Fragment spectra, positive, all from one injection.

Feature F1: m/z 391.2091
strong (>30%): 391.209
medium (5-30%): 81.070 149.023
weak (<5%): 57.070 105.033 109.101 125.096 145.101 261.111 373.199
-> Ion formula probably C20H32NaO6+. (p = 0.81). RT = 3.8 min.
Assigned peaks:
  391.209 C20H32NaO6+ (precursor)
  373.199 C20H30NaO5+ (H2O lost)
  149.023 C8H5O3+
  145.101 C11H13+
  125.096 C8H13O+
  109.101 C8H13+
  105.033 C7H5O+
  81.070 C6H9+
  57.070 C4H9+

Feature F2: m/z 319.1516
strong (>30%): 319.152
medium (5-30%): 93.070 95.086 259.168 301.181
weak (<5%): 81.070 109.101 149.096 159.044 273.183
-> Ion formula probably C16H24NaO5+. Another ion of the same compound would help confirm this. (p = 0.69). RT = 3.8 min.
Assigned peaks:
  319.152 C16H24NaO5+ (precursor)
  159.044 C10H7O2+
  149.096 C10H13O+
  109.101 C8H13+
  95.086 C7H11+
  93.070 C7H9+
  81.070 C6H9+

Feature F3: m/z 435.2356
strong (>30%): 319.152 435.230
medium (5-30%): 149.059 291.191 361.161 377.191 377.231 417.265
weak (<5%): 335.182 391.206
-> Formula candidates: C22H36NaO7+ (51% of fragment height). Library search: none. RT = 3.8 min

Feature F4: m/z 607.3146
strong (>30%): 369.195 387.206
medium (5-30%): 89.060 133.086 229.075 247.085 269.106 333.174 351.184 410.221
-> Ion formula probably C33H43N4O7+. This scan alone may not settle the call. (p = 0.68). RT = 3.8 min.
Assigned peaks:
  410.221 C27H28N3O+
  387.206 C25H27N2O2+
  369.195 C22H27NO4+•
  351.184 C22H25NO3+•
  333.174 C22H23NO2+•
  229.075 C16H9N2+

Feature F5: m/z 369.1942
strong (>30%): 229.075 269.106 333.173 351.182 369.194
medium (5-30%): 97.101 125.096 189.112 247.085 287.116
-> Precursor loses 2 H2O to 333.173. Formula candidates: C16H33O7S+ (90% of fragment height). If right, neutral C16H32O7S, [M+H]+. If C16H33O7S+: fragments: 351.182 C16H31O6S+, 333.173 C16H29O5S+, 287.116 C10H23O7S+, 269.106 C10H21O6S+, 229.075 C7H17O6S+, 189.112 C9H17O4+, 125.096 C8H13O+, 97.101 C7H13+. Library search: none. RT = 3.8 min

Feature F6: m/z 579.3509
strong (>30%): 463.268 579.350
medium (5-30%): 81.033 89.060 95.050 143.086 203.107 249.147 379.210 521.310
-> Fragments with one fitting formula: 143.086 C11H11+, 95.050 C6H7O+, 89.060 C4H9O2+, 81.033 C5H5O+. Often a marker: 89.060 (polyethylene glycol unit); isomers are possible. Formula candidates: C30H52NaO9+ (84% of fragment height). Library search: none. RT = 3.8 min

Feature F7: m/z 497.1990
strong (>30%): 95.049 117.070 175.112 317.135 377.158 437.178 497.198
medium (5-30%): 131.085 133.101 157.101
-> Likely formula C22H34O11 ([M+Na]+, ion C22H34NaO11+). (p = 0.81). RT = 3.8 min.
Assigned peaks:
  497.198 C22H34NaO11+ (precursor)
  437.178 C20H30NaO9+ (C2H4O2 lost)
  377.158 C18H26NaO7+
  317.135 C16H22NaO5+
  175.112 C12H15O+
  157.101 C12H13+
  133.101 C10H13+
  131.085 C10H11+
  117.070 C9H9+
  95.049 C6H7O+

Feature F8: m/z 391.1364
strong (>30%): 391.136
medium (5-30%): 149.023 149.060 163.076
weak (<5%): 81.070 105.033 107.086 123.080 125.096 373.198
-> Ion formula probably C18H24NaO8+. This scan alone may not settle the call. (p = 0.77). RT = 3.9 min.
Assigned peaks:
  391.136 C18H24NaO8+ (precursor)
  163.076 C10H11O2+
  149.060 C9H9O2+
  149.023 C8H5O3+
  125.096 C8H13O+
  123.080 C8H11O+
  107.086 C8H11+
  105.033 C7H5O+
  81.070 C6H9+

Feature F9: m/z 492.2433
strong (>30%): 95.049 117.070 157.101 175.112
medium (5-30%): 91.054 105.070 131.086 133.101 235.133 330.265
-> Likely formula C22H34O11 ([M+NH4]+, ion C22H38NO11+). (p = 0.89). RT = 3.9 min.
Assigned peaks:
  330.265 C18H36NO4+
  235.133 C14H19O3+
  175.112 C12H15O+
  157.101 C12H13+
  133.101 C10H13+
  131.086 C10H11+
  117.070 C9H9+
  105.070 C8H9+
  95.049 C6H7O+
  91.054 C7H7+

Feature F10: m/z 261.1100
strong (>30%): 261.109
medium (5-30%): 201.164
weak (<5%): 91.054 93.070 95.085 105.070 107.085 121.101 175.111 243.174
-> Ion formula probably C13H18NaO4+. Another ion of the same compound would help confirm this. (p = 0.84). RT = 3.9 min.
Assigned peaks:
  261.109 C13H18NaO4+ (precursor)
  175.111 C12H15O+ (CH3NaO3 lost)
  121.101 C9H13+
  107.085 C8H11+
  105.070 C8H9+
  95.085 C7H11+
  93.070 C7H9+
  91.054 C7H7+

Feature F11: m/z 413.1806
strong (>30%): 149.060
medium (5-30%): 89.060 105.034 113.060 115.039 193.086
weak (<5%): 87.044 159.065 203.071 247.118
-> Likely formula C20H28O9 ([M+H]+, ion C20H29O9+). (p = 0.82). RT = 3.9 min.
Assigned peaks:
  193.086 C11H13O3+
  149.060 C9H9O2+
  115.039 C5H7O3+
  113.060 C6H9O2+
  105.034 C7H5O+
  89.060 C4H9O2+

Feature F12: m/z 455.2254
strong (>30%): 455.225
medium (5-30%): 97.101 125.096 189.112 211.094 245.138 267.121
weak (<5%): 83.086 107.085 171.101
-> Ion formula probably C21H36NaO9+. RT = 3.9 min.
Assigned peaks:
  455.225 C21H36NaO9+ (precursor)
  267.121 C12H20NaO5+
  245.138 C12H21O5+
  211.094 C9H16NaO4+
  189.112 C9H17O4+
  171.101 C9H15O3+
  125.096 C8H13O+
  107.085 C8H11+
  97.101 C7H13+
  83.086 C6H11+

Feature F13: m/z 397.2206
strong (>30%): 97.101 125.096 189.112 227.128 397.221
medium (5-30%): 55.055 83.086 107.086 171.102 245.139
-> Ion formula probably C21H33O7+. Another ion of the same compound would help confirm this. (p = 0.74). RT = 4.0 min.
Assigned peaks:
  397.221 C21H33O7+ (precursor)
  245.139 C12H21O5+
  227.128 C12H19O4+
  189.112 C9H17O4+
  171.102 C9H15O3+
  125.096 C8H13O+
  107.086 C8H11+
  97.101 C7H13+
  83.086 C6H11+
  55.055 C4H7+

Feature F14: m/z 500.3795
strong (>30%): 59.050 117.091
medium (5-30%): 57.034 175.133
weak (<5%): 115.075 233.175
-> Likely PPG (8), CC(O)COC(C)COC(C)COC(C)COC(C)COC(C)COC(C)COC(C)CO (C24H50O9, [M+NH4]+). (p = 0.72). RT = 4.0 min.
Assigned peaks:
  175.133 C9H19O3+
  117.091 C6H13O2+
  59.050 C3H7O+
  57.034 C3H5O+
Possible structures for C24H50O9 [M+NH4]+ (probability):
  PPG (8), CC(O)COC(C)COC(C)COC(C)COC(C)COC(C)COC(C)COC(C)CO: 0.72
  CC(O)COC(C)COC(C)COC(C)COCC(C)OCC(C)OCC(C)OCC(C)O: 0.06
  something else: 0.22

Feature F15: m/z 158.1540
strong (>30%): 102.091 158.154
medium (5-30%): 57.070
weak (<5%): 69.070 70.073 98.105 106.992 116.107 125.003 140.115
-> Ion formula C9H20NO+; adduct and structure open. This scan alone may not settle the call. (p = 0.98). RT = 4.0 min.
Assigned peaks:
  158.154 C9H20NO+ (precursor)
  102.091 C5H12NO+ (C4H8 lost)
  57.070 C4H9+

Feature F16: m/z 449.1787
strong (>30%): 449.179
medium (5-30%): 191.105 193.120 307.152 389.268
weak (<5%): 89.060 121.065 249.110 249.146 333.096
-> Ion formula probably C21H30NaO9+. This scan alone may not settle the call. (p = 0.79). RT = 4.0 min.
Assigned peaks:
  449.179 C21H30NaO9+ (precursor)
  333.096 C15H18NaO7+
  307.152 C15H24NaO5+
  249.146 C13H22NaO3+
  249.110 C12H18NaO4+
  193.120 C10H18NaO2+
  191.105 C10H16NaO2+
  121.065 C8H9O+
  89.060 C4H9O2+

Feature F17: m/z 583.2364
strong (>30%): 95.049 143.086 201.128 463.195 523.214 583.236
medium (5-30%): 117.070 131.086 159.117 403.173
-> Ion formula probably C26H40NaO13+. (p = 0.74). RT = 4.1 min.
Assigned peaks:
  583.236 C26H40NaO13+ (precursor)
  523.214 C24H36NaO11+ (C2H4O2 lost)
  403.173 C20H28NaO7+
  201.128 C14H17O+
  159.117 C12H15+
  143.086 C11H11+
  131.086 C10H11+
  117.070 C9H9+
  95.049 C6H7O+

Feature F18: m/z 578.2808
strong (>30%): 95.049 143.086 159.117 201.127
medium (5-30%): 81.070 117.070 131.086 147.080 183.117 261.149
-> Likely formula C26H40O13 ([M+NH4]+, ion C26H44NO13+). (p = 0.88). RT = 4.1 min.
Assigned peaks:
  261.149 C16H21O3+
  201.127 C14H17O+
  183.117 C14H15+
  159.117 C12H15+
  147.080 C10H11O+
  143.086 C11H11+
  131.086 C10H11+
  117.070 C9H9+
  95.049 C6H7O+
  81.070 C6H9+

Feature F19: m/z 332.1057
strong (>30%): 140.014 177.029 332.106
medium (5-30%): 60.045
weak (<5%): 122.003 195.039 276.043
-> Ion formula probably C12H24NNaO4PS+. (p = 0.52). RT = 4.1 min.
Assigned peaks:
  332.106 C12H24NNaO4PS+ (precursor)
  177.029 C4H11NaO4P+
  60.045 C2H6NO+

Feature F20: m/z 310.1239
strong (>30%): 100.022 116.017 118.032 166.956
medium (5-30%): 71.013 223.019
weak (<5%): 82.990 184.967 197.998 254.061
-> Ion formula probably C12H25NO4PS+. (p = 0.67). RT = 4.1 min.
Assigned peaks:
  223.019 C7H12O4PS+ (C5H13N lost)
  166.956 C3H4O4PS+
  118.032 C4H8NOS+
  116.017 C4H6NOS+
  100.022 C4H6NS+
  82.990 H4O3P+
Possible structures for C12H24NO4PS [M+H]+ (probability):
  CCCCOP(=O)(OCCCC)SC=CC(=O)NC (in silico): 0.13
  something else: 0.87

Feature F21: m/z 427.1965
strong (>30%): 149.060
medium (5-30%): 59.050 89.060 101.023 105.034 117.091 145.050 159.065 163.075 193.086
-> Formula candidates: C21H31O9+ (98% of fragment height). If right, neutral C21H30O9, [M+H]+. If C21H31O9+: assigned ions: 193.086 C11H13O3+, 163.075 C10H11O2+, 159.065 C7H11O4+, 149.060 C9H9O2+, 145.050 C6H9O4+, 117.091 C6H13O2+, 105.034 C7H5O+, 101.023 C4H5O3+, 89.060 C4H9O2+, 59.050 C3H7O+. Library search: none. RT = 4.1 min

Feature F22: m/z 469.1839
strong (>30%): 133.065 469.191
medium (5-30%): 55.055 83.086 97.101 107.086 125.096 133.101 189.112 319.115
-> Fragments with one fitting formula: 133.101 C10H13+, 125.096 C8H13O+, 107.086 C8H11+, 97.101 C7H13+, 83.086 C6H11+, 55.055 C4H7+. No confident formula. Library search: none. RT = 4.1 min

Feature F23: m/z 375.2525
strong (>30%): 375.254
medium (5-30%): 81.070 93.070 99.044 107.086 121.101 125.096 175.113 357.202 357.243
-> Tentatively 21-acetoxypregnenolone, CC(=O)OCC(=O)C1CCC2C3CC=C4CC(O)CCC4(C)C3CCC12C or a related isomer (C23H34O4, [M+H]+). (p = 0.53). RT = 4.2 min.
Assigned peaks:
  375.254 C23H35O4+ (precursor)
  357.243 C23H33O3+ (H2O lost)
  125.096 C8H13O+
  121.101 C9H13+
  107.086 C8H11+
  99.044 C5H7O2+
  93.070 C7H9+
  81.070 C6H9+
Possible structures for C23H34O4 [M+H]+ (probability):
  21-acetoxypregnenolone, CC(=O)OCC(=O)C1CCC2C3CC=C4CC(O)CCC4(C)C3CCC12C: 0.41
  Calcitroate, C=C1C(=CC=C2CCCC3(C)C2CCC3C(C)CC(=O)O)CC(O)CC1O: 0.22
  CC(=O)OC1CCC2(C)C(=CCC3C2CCC2(C)C3CCC2(O)C(C)=O)C1: 0.07
  CC(=O)OC1CCC2(C)C(CCC3C4CCC(C(C)=O)C4(C)CC(=O)C32)C1: 0.06
  something else: 0.24

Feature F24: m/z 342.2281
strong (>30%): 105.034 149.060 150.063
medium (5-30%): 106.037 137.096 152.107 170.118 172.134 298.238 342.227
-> Ion formula C18H32NO5+; adduct and structure open. This scan alone may not settle the call. (p = 0.95). RT = 4.2 min.
Assigned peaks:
  342.227 C18H32NO5+ (precursor)
  298.238 C17H32NO3+ (CO2 lost)
  172.134 C9H18NO2+
  170.118 C9H16NO2+
  152.107 C9H14NO+
  149.060 C9H9O2+
  137.096 C9H13O+
  105.034 C7H5O+

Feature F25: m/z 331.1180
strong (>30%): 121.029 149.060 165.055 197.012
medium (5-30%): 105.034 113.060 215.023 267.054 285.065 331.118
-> Likely formula C18H18O6 ([M+H]+, ion C18H19O6+). (p = 0.70). RT = 4.2 min.
Assigned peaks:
  331.118 C18H19O6+ (precursor)
  165.055 C9H9O3+
  149.060 C9H9O2+
  121.029 C7H5O2+
  113.060 C6H9O2+
  105.034 C7H5O+
Possible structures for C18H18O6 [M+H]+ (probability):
  O=C(OCCOCCOC(=O)c1ccc(O)cc1)c1ccccc1 (in silico): 0.09
  O=C(OCCOCCOC(=O)c1ccccc1O)c1ccccc1 (in silico): 0.08
  something else: 0.83

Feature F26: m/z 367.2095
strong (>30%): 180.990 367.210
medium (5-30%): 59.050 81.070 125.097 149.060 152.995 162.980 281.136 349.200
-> Ion formula probably C18H32NaO6+. (p = 0.58). RT = 4.2 min.
Assigned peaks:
  367.210 C18H32NaO6+ (precursor)
  349.200 C18H30NaO5+ (H2O lost)
  281.136 C13H22NaO5+ (C5H10O lost)
  149.060 C9H9O2+
  125.097 C8H13O+
  81.070 C6H9+
  59.050 C3H7O+

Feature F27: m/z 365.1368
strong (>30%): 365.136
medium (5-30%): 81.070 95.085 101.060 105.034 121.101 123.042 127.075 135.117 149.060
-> Fragments with one fitting formula: 135.117 C10H15+, 127.075 C7H11O2+, 121.101 C9H13+, 101.060 C5H9O2+, 95.085 C7H11+, 81.070 C6H9+. Formula candidates: C20H22NaO5+ (96% of fragment height). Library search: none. RT = 4.2 min

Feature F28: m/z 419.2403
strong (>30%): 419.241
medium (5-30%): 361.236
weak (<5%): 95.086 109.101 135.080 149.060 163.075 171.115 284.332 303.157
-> Ion formula probably C22H36NaO6+. (p = 0.74). RT = 4.2 min.
Assigned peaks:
  419.241 C22H36NaO6+ (precursor)
  303.157 C16H24NaO4+
  163.075 C10H11O2+
  149.060 C9H9O2+
  135.080 C9H11O+
  109.101 C8H13+
  95.086 C7H11+

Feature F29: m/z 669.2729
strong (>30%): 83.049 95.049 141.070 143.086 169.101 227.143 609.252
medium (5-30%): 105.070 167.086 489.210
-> Likely formula C30H46O15 ([M+Na]+, ion C30H46NaO15+). Another ion of the same compound would help confirm this. (p = 0.81). RT = 4.3 min.
Assigned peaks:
  609.252 C28H42NaO13+ (C2H4O2 lost)
  489.210 C24H34NaO9+
  227.143 C16H19O+
  169.101 C13H13+
  167.086 C13H11+
  143.086 C11H11+
  141.070 C11H9+
  105.070 C8H9+
  95.049 C6H7O+
  83.049 C5H7O+

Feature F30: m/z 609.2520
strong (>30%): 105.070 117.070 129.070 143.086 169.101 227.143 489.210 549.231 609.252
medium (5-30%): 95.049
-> Likely formula C28H42O13 ([M+Na]+, ion C28H42NaO13+). (p = 0.85). RT = 4.3 min.
Assigned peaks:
  609.252 C28H42NaO13+ (precursor)
  549.231 C26H38NaO11+ (C2H4O2 lost)
  489.210 C24H34NaO9+
  227.143 C16H19O+
  169.101 C13H13+
  143.086 C11H11+
  129.070 C10H9+
  117.070 C9H9+
  105.070 C8H9+
  95.049 C6H7O+

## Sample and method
Organism: Homo sapiens
Acquired on: Q Exactive
Preparation in this study: Dry swabs extracted with ethanol-water or methanol-water, with sulfa drug internal standards; reverse-phase C18 LC-MS on Q Exactive, positive electrospray.
Study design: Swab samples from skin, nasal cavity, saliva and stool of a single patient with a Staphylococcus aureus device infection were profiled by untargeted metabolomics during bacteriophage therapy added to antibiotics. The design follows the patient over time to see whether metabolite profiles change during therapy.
Sample metadata: clinical group: Staphylococcus aureus device infection; material: skin swab; extract: ethanol-water (1:1); method: C18 reverse phase, positive ESI, Q Exactive; treatment: bacteriophage therapy with antibiotics; time: day 6
Title: Bacteriophage
